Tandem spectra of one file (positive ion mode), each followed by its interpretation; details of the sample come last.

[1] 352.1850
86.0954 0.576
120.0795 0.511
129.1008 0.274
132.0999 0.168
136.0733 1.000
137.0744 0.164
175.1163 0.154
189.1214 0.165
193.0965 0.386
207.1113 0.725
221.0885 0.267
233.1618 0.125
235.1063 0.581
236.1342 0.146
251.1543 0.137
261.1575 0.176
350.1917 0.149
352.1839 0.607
Likely formula C17H25N3O5 ([M+H]+, ion C17H26N3O5+). (p = 0.78). RT 2.4 min.
Fragment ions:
m/z 86.0954 C5H12N+
m/z 120.0795 C8H10N+
m/z 129.1008 C6H13N2O+
m/z 132.0999 C6H14NO2+
m/z 136.0733 C8H10NO+
m/z 189.1214 C8H17N2O3+
m/z 193.0965 C10H13N2O2+
m/z 207.1113 C11H15N2O2+
m/z 221.0885 C11H13N2O3+
m/z 233.1618 C14H21N2O+
m/z 235.1063 C12H15N2O3+
m/z 261.1575 C15H21N2O2+ loss of C2H5NO3
m/z 352.1839 C17H26N3O5+ (precursor)

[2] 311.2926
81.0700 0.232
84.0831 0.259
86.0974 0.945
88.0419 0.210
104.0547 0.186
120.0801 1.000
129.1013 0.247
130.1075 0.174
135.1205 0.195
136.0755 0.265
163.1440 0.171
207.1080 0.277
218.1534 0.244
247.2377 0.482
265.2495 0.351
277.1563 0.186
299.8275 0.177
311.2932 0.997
Precursor loses C2H6O to 265.2495. Fragments with one fitting formula: 86.0974 C5H12N+, 81.0700 C6H9+. RT 2.4 min.

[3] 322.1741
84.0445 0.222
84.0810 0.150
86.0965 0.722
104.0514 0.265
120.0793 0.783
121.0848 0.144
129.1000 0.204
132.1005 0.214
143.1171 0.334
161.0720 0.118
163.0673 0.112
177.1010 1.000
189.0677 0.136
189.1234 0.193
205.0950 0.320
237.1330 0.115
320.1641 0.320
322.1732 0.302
Tentatively Gly-Phe-Val, CC(C)C(NC(=O)C(Cc1ccccc1)NC(=O)CN)C(=O)O or a related isomer (C16H23N3O4, [M+H]+). (p = 0.51). RT 2.4 min.
Candidates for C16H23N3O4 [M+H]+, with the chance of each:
Gly-Phe-Val, CC(C)C(NC(=O)C(Cc1ccccc1)NC(=O)CN)C(=O)O, p=51%
none of these, p=49%
Fragment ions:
m/z 84.0445 C4H6NO+
m/z 84.0810 C5H10N+
m/z 86.0965 C5H12N+
m/z 120.0793 C8H10N+
m/z 129.1000 C6H13N2O+
m/z 132.1005 C6H14NO2+
m/z 143.1171 C7H15N2O+
m/z 177.1010 C10H13N2O+
m/z 189.0677 C15H9+
m/z 189.1234 C8H17N2O3+
m/z 205.0950 C11H13N2O2+
m/z 322.1732 C16H24N3O4+ (precursor)

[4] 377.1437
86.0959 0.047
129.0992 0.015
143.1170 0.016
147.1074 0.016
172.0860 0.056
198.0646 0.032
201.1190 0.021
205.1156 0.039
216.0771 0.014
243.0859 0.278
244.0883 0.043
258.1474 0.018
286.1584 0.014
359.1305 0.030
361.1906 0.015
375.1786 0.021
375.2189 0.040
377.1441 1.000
Tentatively Riboflavin, Cc1cc2nc3c(=O)[nH]c(=O)nc-3n(CC(O)C(O)C(O)CO)c2cc1C (C17H20N4O6, [M+H]+). Likely class: Pteridines and derivatives. (p = 0.56). RT 2.4 min.
Candidates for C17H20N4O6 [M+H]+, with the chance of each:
Riboflavin, Cc1cc2nc3c(=O)[nH]c(=O)nc-3n(CC(O)C(O)C(O)CO)c2cc1C, p=56%
Cc1ccc2c(nc3c(=O)[nH]c(=O)nc-3n2CC(O)C(O)C(O)CO)c1C, p=9%
Cc1ccc2nc3c(=O)[nH]c(=O)nc-3n(CC(O)C(O)C(O)CO)c2c1C, p=3%
none of these, p=32%
Fragment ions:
m/z 86.0959 C5H12N+
m/z 143.1170 C7H15N2O+
m/z 172.0860 C10H10N3+
m/z 198.0646 C11H8N3O+
m/z 216.0771 C16H10N+
m/z 258.1474 C16H20NO2+
m/z 359.1305 C17H19N4O5+ loss of H2O
m/z 377.1441 C17H21N4O6+ (precursor)

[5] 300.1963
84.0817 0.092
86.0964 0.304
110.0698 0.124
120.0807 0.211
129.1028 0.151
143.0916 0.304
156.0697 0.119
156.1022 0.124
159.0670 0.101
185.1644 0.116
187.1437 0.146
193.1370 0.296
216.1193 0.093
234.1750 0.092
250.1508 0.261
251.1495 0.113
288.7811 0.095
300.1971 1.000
Fragments with one fitting formula: 86.0964 C5H12N+, 84.0817 C5H10N+. RT 2.4 min.

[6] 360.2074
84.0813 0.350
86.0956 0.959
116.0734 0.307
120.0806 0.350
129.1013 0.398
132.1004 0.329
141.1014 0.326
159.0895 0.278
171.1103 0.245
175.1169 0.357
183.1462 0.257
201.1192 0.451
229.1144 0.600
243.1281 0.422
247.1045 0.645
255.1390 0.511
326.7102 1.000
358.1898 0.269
Likely formula C16H29N3O6 ([M+H]+, ion C16H30N3O6+). This scan alone may not settle the call. (p = 0.80). RT 2.4 min.
Fragment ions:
m/z 84.0813 C5H10N+
m/z 86.0956 C5H12N+
m/z 120.0806 C8H10N+
m/z 129.1013 C6H13N2O+
m/z 132.1004 C6H14NO2+
m/z 141.1014 C7H13N2O+
m/z 159.0895 C10H11N2+
m/z 171.1103 C8H15N2O2+
m/z 183.1462 C10H19N2O+
m/z 229.1144 C10H17N2O4+
m/z 247.1045 C13H15N2O3+

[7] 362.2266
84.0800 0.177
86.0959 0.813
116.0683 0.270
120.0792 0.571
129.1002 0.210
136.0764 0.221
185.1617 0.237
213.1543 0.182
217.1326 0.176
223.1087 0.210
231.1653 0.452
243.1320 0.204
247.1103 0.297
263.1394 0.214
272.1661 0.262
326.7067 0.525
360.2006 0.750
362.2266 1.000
Fragments with one fitting formula: 116.0683 C5H10NO2+, 86.0959 C5H12N+, 84.0800 C5H10N+. RT 2.4 min.

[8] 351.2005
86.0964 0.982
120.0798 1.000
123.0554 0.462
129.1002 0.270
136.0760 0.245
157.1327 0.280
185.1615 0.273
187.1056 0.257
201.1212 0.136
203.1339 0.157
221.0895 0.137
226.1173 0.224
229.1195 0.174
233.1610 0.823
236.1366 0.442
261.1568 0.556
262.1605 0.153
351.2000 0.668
Likely formula C17H26N4O4 ([M+H]+, ion C17H27N4O4+). This scan alone may not settle the call. (p = 0.73). RT 2.4 min.
Fragment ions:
m/z 86.0964 C5H12N+
m/z 120.0798 C8H10N+
m/z 123.0554 C6H7N2O+
m/z 129.1002 C6H13N2O+
m/z 136.0760 C8H10NO+
m/z 157.1327 C8H17N2O+
m/z 185.1615 C10H21N2O+
m/z 187.1056 C8H15N2O3+
m/z 201.1212 C9H17N2O3+
m/z 221.0895 C11H13N2O3+
m/z 226.1173 C10H16N3O3+
m/z 229.1195 C15H17O2+
m/z 236.1366 C12H18N3O2+
m/z 261.1568 C15H21N2O2+ loss of C2H6N2O2
m/z 351.2000 C17H27N4O4+ (precursor)

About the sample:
Sample origin: Mus musculus
Instrument: maXis
Preparation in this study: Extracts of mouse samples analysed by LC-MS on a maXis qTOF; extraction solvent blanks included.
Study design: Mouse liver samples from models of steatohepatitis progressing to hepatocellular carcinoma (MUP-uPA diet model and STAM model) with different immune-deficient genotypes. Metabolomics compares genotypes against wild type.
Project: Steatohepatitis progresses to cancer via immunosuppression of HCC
